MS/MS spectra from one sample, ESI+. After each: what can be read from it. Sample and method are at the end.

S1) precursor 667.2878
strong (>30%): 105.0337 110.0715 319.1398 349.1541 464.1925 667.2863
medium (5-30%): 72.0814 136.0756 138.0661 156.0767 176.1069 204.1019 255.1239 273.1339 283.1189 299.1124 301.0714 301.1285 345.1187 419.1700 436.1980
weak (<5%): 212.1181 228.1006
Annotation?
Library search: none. No confident formula. By mass alone: 156.0767 C6H10N3O2+, 138.0661 C6H8N3O+, 72.0814 C4H10N+. It comes off at 5.4 min.

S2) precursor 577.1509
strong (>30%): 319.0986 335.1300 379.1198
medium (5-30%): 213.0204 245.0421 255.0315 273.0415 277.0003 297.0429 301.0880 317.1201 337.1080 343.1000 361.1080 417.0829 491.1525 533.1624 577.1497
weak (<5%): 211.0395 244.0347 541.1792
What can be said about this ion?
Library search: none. Tentative formulas, best first: C22H29N2O16+ (score 0.38, explains 91%). Precursor loses CO2 to 533.1624. It comes off at 5.5 min.

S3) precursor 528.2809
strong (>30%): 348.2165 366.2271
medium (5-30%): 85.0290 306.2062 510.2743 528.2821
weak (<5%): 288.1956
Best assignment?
Ion C26H42NO10+, likely [M+H]+ of C26H41NO10; structure open. (p = 0.72). It comes off at 5.5 min.
Peaks: 528.2821 C26H42NO10+ precursor; 366.2271 C20H32NO5+ (loss of C6H10O5); 348.2165 C20H30NO4+ (loss of C6H12O6); 306.2062 C18H28NO3+; 288.1956 C18H26NO2+; 85.0290 C4H5O2+

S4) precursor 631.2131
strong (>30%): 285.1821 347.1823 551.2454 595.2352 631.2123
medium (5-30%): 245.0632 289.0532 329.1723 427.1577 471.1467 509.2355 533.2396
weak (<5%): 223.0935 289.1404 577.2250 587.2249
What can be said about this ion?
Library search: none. No confident formula. Precursor loses HCl to 595.2352, HPO3 to 551.2454. It comes off at 5.6 min.

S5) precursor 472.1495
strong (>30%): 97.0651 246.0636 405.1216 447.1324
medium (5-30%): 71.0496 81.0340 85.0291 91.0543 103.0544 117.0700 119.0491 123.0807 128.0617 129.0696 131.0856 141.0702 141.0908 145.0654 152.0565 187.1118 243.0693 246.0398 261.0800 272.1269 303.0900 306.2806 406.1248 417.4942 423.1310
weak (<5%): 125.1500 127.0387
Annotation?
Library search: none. No confident formula. By mass alone: 141.0702 C11H9+, 131.0856 C10H11+, 129.0696 C10H9+, 123.0807 C8H11O+, 117.0700 C9H9+, 103.0544 C8H7+, 97.0651 C6H9O+, 91.0543 C7H7+, 85.0291 C4H5O2+, 81.0340 C5H5O+, 71.0496 C4H7O+. It comes off at 5.6 min.

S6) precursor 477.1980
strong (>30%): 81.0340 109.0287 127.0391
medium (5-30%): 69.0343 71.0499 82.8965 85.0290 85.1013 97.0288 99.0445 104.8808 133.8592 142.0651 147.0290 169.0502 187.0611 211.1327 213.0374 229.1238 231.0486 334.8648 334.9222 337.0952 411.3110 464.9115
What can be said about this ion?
Tentative composition C21H33O12+. (p = 0.60). It comes off at 5.8 min.
Peaks: 211.1327 C12H19O3+; 187.0611 C8H11O5+; 169.0502 C8H9O4+; 147.0290 C5H7O5+; 127.0391 C6H7O3+; 109.0287 C6H5O2+; 99.0445 C5H7O2+; 97.0288 C5H5O2+; 85.1013 C6H13+; 85.0290 C4H5O2+; 81.0340 C5H5O+; 71.0499 C4H7O+; 69.0343 C4H5O+

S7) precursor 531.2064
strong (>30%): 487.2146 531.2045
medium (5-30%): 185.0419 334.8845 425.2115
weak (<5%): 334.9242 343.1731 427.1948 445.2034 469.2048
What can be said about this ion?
Ion C22H36NaO13+, likely [M+Na]+ of C22H36O13; structure open. (p = 0.87). It comes off at 6.0 min.
Peaks: 531.2045 C22H36NaO13+ precursor; 487.2146 C21H36NaO11+ (loss of CO2); 469.2048 C21H34NaO10+ (loss of CH2O3); 445.2034 C19H34NaO10+ (loss of C3H2O3); 343.1731 C15H28NaO7+ (loss of C7H8O6); 185.0419 C6H10NaO5+

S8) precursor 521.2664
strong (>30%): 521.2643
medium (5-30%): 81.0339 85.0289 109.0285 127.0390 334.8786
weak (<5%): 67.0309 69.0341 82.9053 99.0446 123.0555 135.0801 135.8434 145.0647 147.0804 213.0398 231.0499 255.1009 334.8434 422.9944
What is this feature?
Tentative composition C30H42KO5+. This ion alone may not settle the call. (p = 0.70). It comes off at 6.2 min.
Peaks: 521.2643 C30H42KO5+ precursor; 147.0804 C10H11O+; 145.0647 C10H9O+; 135.0801 C9H11O+; 127.0390 C6H7O3+; 109.0285 C6H5O2+; 99.0446 C5H7O2+; 85.0289 C4H5O2+; 81.0339 C5H5O+; 69.0341 C4H5O+

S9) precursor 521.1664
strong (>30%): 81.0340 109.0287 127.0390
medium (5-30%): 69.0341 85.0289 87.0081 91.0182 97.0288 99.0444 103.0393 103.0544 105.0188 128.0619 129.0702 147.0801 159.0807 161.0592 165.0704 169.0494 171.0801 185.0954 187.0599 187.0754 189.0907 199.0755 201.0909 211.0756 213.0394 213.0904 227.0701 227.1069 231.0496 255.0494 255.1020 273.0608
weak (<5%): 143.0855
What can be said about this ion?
Tentative composition C25H29O12+. (p = 0.79). It comes off at 6.3 min.
Peaks: 273.0608 C11H13O8+; 255.1020 C16H15O3+; 255.0494 C11H11O7+; 231.0496 C9H11O7+; 227.1069 C15H15O2+; 227.0701 C14H11O3+; 213.0904 C14H13O2+; 213.0394 C9H9O6+; 211.0756 C14H11O2+; 201.0909 C13H13O2+; 199.0755 C13H11O2+; 189.0907 C12H13O2+; 187.0754 C12H11O2+; 187.0599 C8H11O5+; 185.0954 C13H13O+; 171.0801 C12H11O+; 169.0494 C8H9O4+; 165.0704 C13H9+; 161.0592 C10H9O2+; 159.0807 C11H11O+; 147.0801 C10H11O+; 143.0855 C11H11+; 129.0702 C10H9+; 128.0619 C10H8+•; 127.0390 C6H7O3+; 109.0287 C6H5O2+; 105.0188 C3H5O4+; 103.0544 C8H7+; 103.0393 C4H7O3+; 99.0444 C5H7O2+; 97.0288 C5H5O2+; 87.0081 C3H3O3+; 85.0289 C4H5O2+; 81.0340 C5H5O+; 69.0341 C4H5O+

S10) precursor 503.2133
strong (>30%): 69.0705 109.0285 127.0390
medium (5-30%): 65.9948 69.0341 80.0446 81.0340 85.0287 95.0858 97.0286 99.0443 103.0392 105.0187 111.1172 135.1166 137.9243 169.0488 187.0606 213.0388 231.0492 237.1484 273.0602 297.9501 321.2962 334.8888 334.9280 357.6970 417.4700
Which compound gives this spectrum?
Tentative composition C23H35O12+. (p = 0.84). It comes off at 6.3 min.
Peaks: 273.0602 C11H13O8+; 237.1484 C14H21O3+; 231.0492 C9H11O7+; 213.0388 C9H9O6+; 187.0606 C8H11O5+; 169.0488 C8H9O4+; 135.1166 C10H15+; 127.0390 C6H7O3+; 111.1172 C8H15+; 109.0285 C6H5O2+; 105.0187 C3H5O4+; 103.0392 C4H7O3+; 99.0443 C5H7O2+; 97.0286 C5H5O2+; 95.0858 C7H11+; 85.0287 C4H5O2+; 81.0340 C5H5O+; 69.0705 C5H9+; 69.0341 C4H5O+

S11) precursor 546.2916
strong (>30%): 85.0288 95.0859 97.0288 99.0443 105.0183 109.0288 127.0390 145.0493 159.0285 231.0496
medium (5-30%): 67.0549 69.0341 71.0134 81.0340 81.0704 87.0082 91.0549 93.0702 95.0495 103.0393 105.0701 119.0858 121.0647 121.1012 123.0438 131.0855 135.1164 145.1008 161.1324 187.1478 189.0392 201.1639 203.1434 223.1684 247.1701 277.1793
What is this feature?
Ion C26H44NO11+, likely [M+NH4]+ of C26H40O11; structure open. (p = 0.81). It comes off at 6.5 min.
Peaks: 277.1793 C17H25O3+; 247.1701 C16H23O2+; 231.0496 C9H11O7+; 223.1684 C14H23O2+; 203.1434 C14H19O+; 201.1639 C15H21+; 189.0392 C7H9O6+; 187.1478 C14H19+; 161.1324 C12H17+; 159.0285 C6H7O5+; 145.1008 C11H13+; 145.0493 C6H9O4+; 135.1164 C10H15+; 131.0855 C10H11+; 127.0390 C6H7O3+; 123.0438 C7H7O2+; 121.1012 C9H13+; 121.0647 C8H9O+; 119.0858 C9H11+; 109.0288 C6H5O2+; 105.0701 C8H9+; 105.0183 C3H5O4+; 103.0393 C4H7O3+; 99.0443 C5H7O2+; 97.0288 C5H5O2+; 95.0859 C7H11+; 95.0495 C6H7O+; 93.0702 C7H9+; 91.0549 C7H7+; 87.0082 C3H3O3+; 85.0288 C4H5O2+; 81.0704 C6H9+; 81.0340 C5H5O+; 71.0134 C3H3O2+; 69.0341 C4H5O+; 67.0549 C5H7+

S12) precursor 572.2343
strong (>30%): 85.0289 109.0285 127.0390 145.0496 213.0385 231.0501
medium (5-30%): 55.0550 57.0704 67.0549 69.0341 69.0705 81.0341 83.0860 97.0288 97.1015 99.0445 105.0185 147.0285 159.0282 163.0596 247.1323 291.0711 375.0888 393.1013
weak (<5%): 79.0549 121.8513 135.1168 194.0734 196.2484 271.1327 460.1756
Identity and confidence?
Ion C26H38NO13+, likely [M+NH4]+ of C26H34O13; structure open. (p = 0.74). It comes off at 6.6 min.
Peaks: 393.1013 C15H21O12+ (loss of C11H17NO); 291.0711 C11H15O9+; 271.1327 C17H19O3+; 247.1323 C15H19O3+; 231.0501 C9H11O7+; 213.0385 C9H9O6+; 163.0596 C6H11O5+; 159.0282 C6H7O5+; 147.0285 C5H7O5+; 145.0496 C6H9O4+; 135.1168 C10H15+; 127.0390 C6H7O3+; 109.0285 C6H5O2+; 105.0185 C3H5O4+; 99.0445 C5H7O2+; 97.1015 C7H13+; 97.0288 C5H5O2+; 85.0289 C4H5O2+; 83.0860 C6H11+; 81.0341 C5H5O+; 79.0549 C6H7+; 69.0705 C5H9+; 69.0341 C4H5O+; 67.0549 C5H7+; 57.0704 C4H9+; 55.0550 C4H7+

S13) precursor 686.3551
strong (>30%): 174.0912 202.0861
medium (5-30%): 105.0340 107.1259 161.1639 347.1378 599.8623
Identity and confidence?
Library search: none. Tentative formulas, best first: C37H52NO11+ (score 0.24, explains 79%). It comes off at 6.9 min.

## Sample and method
Source: Leucanthemum
Acquired on: Orbitrap Fusion
Run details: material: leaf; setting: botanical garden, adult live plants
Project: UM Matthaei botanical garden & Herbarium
